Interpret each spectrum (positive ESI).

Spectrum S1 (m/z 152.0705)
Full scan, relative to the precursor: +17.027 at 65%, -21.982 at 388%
(152.0699,1.00) C8H10NO2+ (precursor)
(134.0600,0.54) C8H8NO+ (loss of H2O)
(130.8354,0.32)
(95.0600,0.35)
(66.0471,0.28)
Assignment: Likely formula C8H9NO2 ([M+H]+, ion C8H10NO2+). (p = 0.79). It comes off at 8.5 min. CE 40.
Ranked candidates for C8H9NO2 [M+H]+: 0.28 2-Amino-3-methylbenzoic acid, Cc1cccc(C(=O)O)c1N; 0.72 other

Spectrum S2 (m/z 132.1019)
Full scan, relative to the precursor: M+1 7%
(132.1021,0.02) C6H14NO2+ (precursor)
(86.0964,1.00) C5H12N+ (loss of CH2O2)
(69.0700,0.06) C5H9+ (loss of CH5NO2)
Assignment: [M+H]+ of C6H13NO2; a weak lead is Isoleucine, CCC(C)C(N)C(=O)O or something close to it. Likely class: Carboxylic acids and derivatives. (p = 0.53). It comes off at 8.4 min. CE 40.
Ranked candidates for C6H13NO2 [M+H]+: 0.53 Isoleucine, CCC(C)C(N)C(=O)O; 0.09 Leucine, CC(C)CC(N)C(=O)O; 0.03 Norleucine, CCCCC(N)C(=O)O; 0.35 other

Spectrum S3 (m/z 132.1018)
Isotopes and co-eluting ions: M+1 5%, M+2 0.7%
(86.0964,1.00) C5H12N+ (loss of CH2O2)
(86.0599,0.03)
(69.0700,0.06) C5H9+ (loss of CH5NO2)
Assignment: [M+H]+ of C6H13NO2; a weak lead is Isoleucine, CCC(C)C(N)C(=O)O or something close to it. (p = 0.53). It comes off at 7.8 min. CE 40.
Ranked candidates for C6H13NO2 [M+H]+: 0.53 Isoleucine, CCC(C)C(N)C(=O)O; 0.09 Leucine, CC(C)CC(N)C(=O)O; 0.03 Norleucine, CCCCC(N)C(=O)O; 0.35 other

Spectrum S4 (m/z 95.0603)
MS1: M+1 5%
(95.0601,0.27) C5H7N2+ (precursor)
(81.3261,0.06)
(76.2562,0.06)
(73.1713,0.06)
(54.0342,1.00) C3H4N+ (loss of C2H3N)
Assignment: Ion formula C5H7N2+; adduct and structure open. This ion alone may not settle the call. (p = 0.93). It comes off at 8.3 min. CE 40.

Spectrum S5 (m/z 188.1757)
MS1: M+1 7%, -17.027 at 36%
(188.1759,0.05) C9H22N3O+ (precursor)
(171.1489,0.14) C9H19N2O+ (loss of NH3)
(117.1024,0.05) C5H13N2O+ (loss of C4H9N)
(100.0756,0.91) C5H10NO+ (loss of C4H12N2)
(72.0808,1.00) C4H10N+
(72.0443,0.02)
Assignment: Likely N8-Acetylspermidine, CC(=O)NCCCCNCCCN or a close isomer (C9H21N3O, [M+H]+). Likely class: Carboximidic acids and derivatives. (p = 0.71). It comes off at 8.0 min. CE 40.
Ranked candidates for C9H21N3O [M+H]+: 0.30 N1-Acetylspermidine, CC(=O)NCCCNCCCCN; 0.06 N8-Acetylspermidine, CC(=O)NCCCCNCCCN; 0.64 other

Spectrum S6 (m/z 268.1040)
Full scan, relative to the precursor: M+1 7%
(136.0618,1.00) C5H6N5+
Assignment: Likely formula C10H13N5O4 ([M+H]+, ion C10H14N5O4+). This scan alone may not settle the call. (p = 0.71). It comes off at 8.5 min. CE 40.
Ranked candidates for C10H13N5O4 [M+H]+: 0.25 Adenosine, Nc1ncnc2c1ncn2C1OC(CO)C(O)C1O; 0.06 2-(hydroxymethyl)-5-(2-imino-1H-purin-9-yl)oxolane-3,4-diol, N=c1nc2c(c[nH]1)ncn2C1OC(CO)C(O)C1O; 0.05 2-(6-aminopurin-9-yl)oxane-3,4,5-triol, Nc1ncnc2c1ncn2C1OCC(O)C(O)C1O; 0.64 other

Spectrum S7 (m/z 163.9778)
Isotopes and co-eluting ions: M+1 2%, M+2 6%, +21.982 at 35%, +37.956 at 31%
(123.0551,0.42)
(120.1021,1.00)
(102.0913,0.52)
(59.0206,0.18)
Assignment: Best ion formula, uncertain: C2H7KNO3S+. This ion alone may not settle the call. It comes off at 8.6 min. CE 40.

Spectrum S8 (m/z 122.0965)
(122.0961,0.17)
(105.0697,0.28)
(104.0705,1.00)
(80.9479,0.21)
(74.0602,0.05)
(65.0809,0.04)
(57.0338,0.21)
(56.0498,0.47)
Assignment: Ion formula C8H12N+; adduct and structure open. The spectrum may be mixed. It comes off at 8.7 min. CE 40.

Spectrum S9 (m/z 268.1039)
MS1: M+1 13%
(136.0618,1.00) C5H6N5+
Assignment: Ion formula C10H14N5O4+; adduct and structure open. (p = 0.98). It comes off at 7.9 min. CE 40.
Ranked candidates for C10H13N5O4 [M+H]+: 0.14 2-(hydroxymethyl)-5-(2-imino-1H-purin-9-yl)oxolane-3,4-diol, N=c1nc2c(c[nH]1)ncn2C1OC(CO)C(O)C1O; 0.07 Adenosine, Nc1ncnc2c1ncn2C1OC(CO)C(O)C1O; 0.04 2-(6-aminopurin-9-yl)oxane-3,4,5-triol, Nc1ncnc2c1ncn2C1OCC(O)C(O)C1O; 0.04 Nc1nncc2c1ncn2C1OC(CO)C(O)C1O; 0.71 other

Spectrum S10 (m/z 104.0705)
(87.0440,0.04) C4H7O2+ (loss of NH3)
(60.0810,1.00) C3H10N+ (loss of CO2)
(58.0653,0.13) C3H8N+ (loss of CH2O2)
Assignment: Likely formula C4H9NO2 ([M+H]+, ion C4H10NO2+). (p = 0.87) The spectrum may be mixed. It comes off at 8.3 min. CE 40.
Ranked candidates: 0.14 2-aminobutyric acid, CCC(N)C(=O)O as [M+H]+; 0.03 gamma-Aminobutyric acid, NCCCC(=O)O as [M+H]+; 0.03 carboxy(trimethyl)azanium, C[N+](C)(C)C(=O)O as [M]+; 0.80 other

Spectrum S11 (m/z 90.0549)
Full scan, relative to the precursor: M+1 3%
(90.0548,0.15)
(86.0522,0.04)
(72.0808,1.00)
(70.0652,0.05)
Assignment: Ion formula C3H8NO2+; adduct and structure open. Much of the strong signal is not assigned to this ion. It comes off at 7.8 min. CE 40.

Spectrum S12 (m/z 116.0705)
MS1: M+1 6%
(116.0706,0.31) C5H10NO2+ (precursor)
(70.0652,1.00) C4H8N+ (loss of CH2O2)
Assignment: Likely formula C5H9NO2 ([M+H]+, ion C5H10NO2+). Likely class: Carboxylic acids and derivatives. This scan alone may not settle the call. (p = 0.80). It comes off at 7.8 min. CE 40.
Ranked candidates for C5H9NO2 [M+H]+: 0.32 Proline, O=C(O)C1CCCN1; 0.68 other

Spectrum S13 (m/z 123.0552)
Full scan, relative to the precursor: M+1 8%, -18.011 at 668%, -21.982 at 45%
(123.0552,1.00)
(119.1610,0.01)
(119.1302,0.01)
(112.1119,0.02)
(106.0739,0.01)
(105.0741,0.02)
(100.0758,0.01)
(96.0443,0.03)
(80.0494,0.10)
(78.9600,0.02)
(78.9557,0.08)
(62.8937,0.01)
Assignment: [M+H]+ of C6H6N2O; a weak lead is Nicotinamide, NC(=O)c1cccnc1 or something close to it. It comes off at 8.0 min. CE 40.

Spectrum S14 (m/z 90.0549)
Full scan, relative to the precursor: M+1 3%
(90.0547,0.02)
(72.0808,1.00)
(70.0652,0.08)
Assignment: Ion formula C3H8NO2+; adduct and structure open. Much of the strong signal is not assigned to this ion. It comes off at 8.4 min. CE 40.

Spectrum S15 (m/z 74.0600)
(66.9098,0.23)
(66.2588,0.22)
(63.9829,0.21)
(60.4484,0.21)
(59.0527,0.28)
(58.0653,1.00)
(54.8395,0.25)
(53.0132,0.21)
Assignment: Ion formula C3H8NO+; adduct and structure open. Much of the strong signal is not assigned to this ion. It comes off at 8.5 min. CE 40.

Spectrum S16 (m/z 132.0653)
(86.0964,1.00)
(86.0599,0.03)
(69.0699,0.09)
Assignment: Best ion formula, uncertain: C5H10NO3+. The call may need more than this one scan. Much of the strong signal is not assigned to this ion. The spectrum may be mixed. It comes off at 8.5 min. CE 40.

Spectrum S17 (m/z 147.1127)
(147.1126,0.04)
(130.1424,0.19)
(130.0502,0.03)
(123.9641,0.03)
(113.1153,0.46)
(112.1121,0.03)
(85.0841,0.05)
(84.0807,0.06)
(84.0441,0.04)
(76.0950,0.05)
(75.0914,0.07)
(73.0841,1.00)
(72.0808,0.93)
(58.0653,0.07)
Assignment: Ion formula C6H15N2O2+; adduct and structure open. Much of the strong signal is not assigned to this ion. The spectrum may be mixed. It comes off at 8.1 min. CE 40.

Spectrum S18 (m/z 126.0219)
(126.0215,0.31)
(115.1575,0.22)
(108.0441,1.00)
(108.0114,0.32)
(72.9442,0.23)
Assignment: Best ion formula, uncertain: C2H8NO3S+. It comes off at 8.4 min. CE 40.

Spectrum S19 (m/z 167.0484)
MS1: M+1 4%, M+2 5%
(126.0219,1.00) C2H8NO3S+ (loss of C2H3N)
(108.0113,0.26) C2H6NO2S+ (loss of C2H5NO)
Assignment: Ion formula C4H11N2O3S+; adduct and structure open. Likely class: Organic sulfonic acids and derivatives. (p = 0.99). It comes off at 8.5 min. CE 40.

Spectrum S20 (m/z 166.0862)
(166.0857,0.08) C9H12NO2+ (precursor)
(131.0493,0.02)
(124.0869,0.04)
(122.0809,0.04)
(120.0808,1.00) C8H10N+ phenylalanine immonium
(120.0196,0.02)
(118.0861,0.63)
(103.0543,0.03)
(87.0439,0.03)
(74.0598,0.06) C3H8NO+ (loss of C6H4O)
(58.0653,0.03)
(56.0497,0.07) C3H6N+
Assignment: [M+H]+ of C9H11NO2, probably Phenylalanine, NC(Cc1ccccc1)C(=O)O. (p = 0.87) The spectrum may be mixed. It comes off at 8.1 min. CE 40.
Ranked candidates for C9H11NO2 [M+H]+: 0.87 Phenylalanine, NC(Cc1ccccc1)C(=O)O; 0.13 other

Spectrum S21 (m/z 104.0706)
(87.0440,0.07) C4H7O2+ (loss of NH3)
(60.0810,1.00) C3H10N+ (loss of CO2)
(58.0653,0.15) C3H8N+ (loss of CH2O2)
Assignment: Likely formula C4H9NO2 ([M+H]+, ion C4H10NO2+). (p = 0.87) The spectrum may be mixed. It comes off at 7.9 min. CE 40.
Ranked candidates: 0.14 2-aminobutyric acid, CCC(N)C(=O)O as [M+H]+; 0.03 gamma-Aminobutyric acid, NCCCC(=O)O as [M+H]+; 0.03 carboxy(trimethyl)azanium, C[N+](C)(C)C(=O)O as [M]+; 0.80 other

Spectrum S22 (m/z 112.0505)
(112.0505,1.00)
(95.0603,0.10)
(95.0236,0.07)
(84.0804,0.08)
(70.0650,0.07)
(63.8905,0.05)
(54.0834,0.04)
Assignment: Ion formula C4H6N3O+; adduct and structure open. This scan alone may not settle the call. The spectrum may be mixed. It comes off at 8.0 min. CE 40.

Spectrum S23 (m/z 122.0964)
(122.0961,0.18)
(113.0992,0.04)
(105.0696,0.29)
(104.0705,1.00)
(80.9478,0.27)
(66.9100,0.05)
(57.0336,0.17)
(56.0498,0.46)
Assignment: Ion formula C8H12N+; adduct and structure open. The spectrum may be mixed. It comes off at 7.9 min. CE 40.

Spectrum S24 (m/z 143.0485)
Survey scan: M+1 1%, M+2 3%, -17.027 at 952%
(126.0219,1.00) C2H8NO3S+ (loss of NH3)
(108.0113,0.16) C2H6NO2S+ (loss of H2O + NH3)
Assignment: [M+NH4]+ of C2H7NO3S, probably Taurine, NCCS(=O)(=O)O. (p = 0.78). It comes off at 8.5 min. CE 40.
Ranked candidates for C2H7NO3S [M+NH4]+: 0.78 Taurine, NCCS(=O)(=O)O; 0.22 other

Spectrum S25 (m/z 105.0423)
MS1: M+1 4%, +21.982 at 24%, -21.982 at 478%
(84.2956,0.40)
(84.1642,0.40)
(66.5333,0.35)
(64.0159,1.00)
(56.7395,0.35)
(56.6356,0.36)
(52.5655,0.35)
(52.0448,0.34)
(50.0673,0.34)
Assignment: Best ion formula, uncertain: C4H6N2Na+. Much of the strong signal is not assigned to this ion. It comes off at 8.6 min. CE 40.

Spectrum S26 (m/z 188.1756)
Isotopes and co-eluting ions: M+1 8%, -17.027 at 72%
(188.1759,0.04) C9H22N3O+ (precursor)
(171.1491,0.13) C9H19N2O+ (loss of NH3)
(117.1021,0.05) C5H13N2O+ (loss of C4H9N)
(107.0853,0.02)
(100.0756,0.94) C5H10NO+ (loss of C4H12N2)
(72.0808,1.00) C4H10N+
(72.0445,0.02)
Assignment: Likely N8-Acetylspermidine, CC(=O)NCCCCNCCCN or a close isomer (C9H21N3O, [M+H]+). Likely class: Carboximidic acids and derivatives. (p = 0.71). It comes off at 8.6 min. CE 40.
Ranked candidates for C9H21N3O [M+H]+: 0.30 N1-Acetylspermidine, CC(=O)NCCCNCCCCN; 0.06 N8-Acetylspermidine, CC(=O)NCCCCNCCCN; 0.64 other

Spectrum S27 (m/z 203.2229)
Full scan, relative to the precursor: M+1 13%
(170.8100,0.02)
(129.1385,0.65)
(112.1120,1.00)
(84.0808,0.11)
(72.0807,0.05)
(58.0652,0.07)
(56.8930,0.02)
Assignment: Ion formula C10H27N4+; adduct and structure open. Much of the strong signal is not assigned to this ion. It comes off at 7.9 min. CE 40.

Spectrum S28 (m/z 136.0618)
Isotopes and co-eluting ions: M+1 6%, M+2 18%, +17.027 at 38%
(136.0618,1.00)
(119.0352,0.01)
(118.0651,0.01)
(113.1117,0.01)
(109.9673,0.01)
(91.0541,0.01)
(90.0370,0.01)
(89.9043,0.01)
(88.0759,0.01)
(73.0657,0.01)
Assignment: Ion formula C5H6N5+; adduct and structure open. It comes off at 8.4 min. CE 40.

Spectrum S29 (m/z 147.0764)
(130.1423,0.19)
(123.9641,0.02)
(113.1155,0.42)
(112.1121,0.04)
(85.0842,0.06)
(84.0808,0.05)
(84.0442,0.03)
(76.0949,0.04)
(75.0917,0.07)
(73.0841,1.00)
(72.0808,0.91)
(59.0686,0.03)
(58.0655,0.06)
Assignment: Ion formula C5H11N2O3+; adduct and structure open. Much of the strong signal is not assigned to this ion. The spectrum may be mixed. It comes off at 7.9 min. CE 40.

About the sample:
Source: Homo sapiens
Mass spectrometer: Thermo Q Exactive Plus Orbitrap
Sample: clinical group: glioblastoma; material: peripheral blood myeloid cells; chromatography: HILIC; Water''s Xbridge amide (100 x 3mm, 3.5 um); treatment: PBMC
Project: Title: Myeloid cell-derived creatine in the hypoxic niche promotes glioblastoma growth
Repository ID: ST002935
